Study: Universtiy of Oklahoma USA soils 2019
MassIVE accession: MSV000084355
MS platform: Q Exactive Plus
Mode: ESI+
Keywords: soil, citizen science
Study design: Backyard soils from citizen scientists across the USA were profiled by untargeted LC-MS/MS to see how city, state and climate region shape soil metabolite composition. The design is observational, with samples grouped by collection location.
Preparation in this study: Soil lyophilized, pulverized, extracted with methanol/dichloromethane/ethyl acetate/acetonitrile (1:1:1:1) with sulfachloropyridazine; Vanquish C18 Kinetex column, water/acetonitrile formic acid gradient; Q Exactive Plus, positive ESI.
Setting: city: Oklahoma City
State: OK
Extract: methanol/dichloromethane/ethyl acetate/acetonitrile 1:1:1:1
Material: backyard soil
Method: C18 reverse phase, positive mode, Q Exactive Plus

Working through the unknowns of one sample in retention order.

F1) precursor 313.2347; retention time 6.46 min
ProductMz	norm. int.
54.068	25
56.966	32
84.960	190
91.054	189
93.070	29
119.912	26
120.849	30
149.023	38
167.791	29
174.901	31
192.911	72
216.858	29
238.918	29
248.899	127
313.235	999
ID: Low-mass fragments fit 93.070 C7H9+, 91.054 C7H7+. Often a marker: 91.054 (benzyl or tropylium); isomers are possible. No confident formula. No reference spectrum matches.

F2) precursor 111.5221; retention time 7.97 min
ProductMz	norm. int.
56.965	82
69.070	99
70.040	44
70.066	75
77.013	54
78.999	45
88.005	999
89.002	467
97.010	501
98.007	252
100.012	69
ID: No confident formula. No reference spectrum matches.

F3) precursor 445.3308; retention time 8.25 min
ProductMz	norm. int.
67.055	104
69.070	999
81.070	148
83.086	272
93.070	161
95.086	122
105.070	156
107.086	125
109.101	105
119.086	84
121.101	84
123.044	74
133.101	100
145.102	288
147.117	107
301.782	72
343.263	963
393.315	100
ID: Likely formula C28H44O4 ([M+H]+, ion C28H45O4+).
Assigned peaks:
  67.055 C5H7+
  69.070 C5H9+
  81.070 C6H9+
  83.086 C6H11+
  93.070 C7H9+
  95.086 C7H11+
  105.070 C8H9+
  107.086 C8H11+
  109.101 C8H13+
  119.086 C9H11+
  121.101 C9H13+
  123.044 C7H7O2+
  133.101 C10H13+
  145.102 C11H13+
  147.117 C11H15+
  343.263 C23H35O2+

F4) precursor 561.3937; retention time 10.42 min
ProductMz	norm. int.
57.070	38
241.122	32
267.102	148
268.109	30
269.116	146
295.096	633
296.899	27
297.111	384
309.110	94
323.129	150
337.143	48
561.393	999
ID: Tentative composition C37H53O4+.
Assigned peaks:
  57.070 C4H9+
  241.122 C16H17O2+
  267.102 C17H15O3+
  269.116 C17H17O3+
  295.096 C18H15O4+
  297.111 C18H17O4+
  323.129 C20H19O4+
  337.143 C21H21O4+
  561.393 precursor

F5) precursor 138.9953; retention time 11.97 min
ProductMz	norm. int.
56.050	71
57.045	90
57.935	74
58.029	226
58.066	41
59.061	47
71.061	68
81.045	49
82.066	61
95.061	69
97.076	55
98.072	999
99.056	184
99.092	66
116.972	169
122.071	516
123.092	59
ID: No confident formula. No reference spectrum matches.
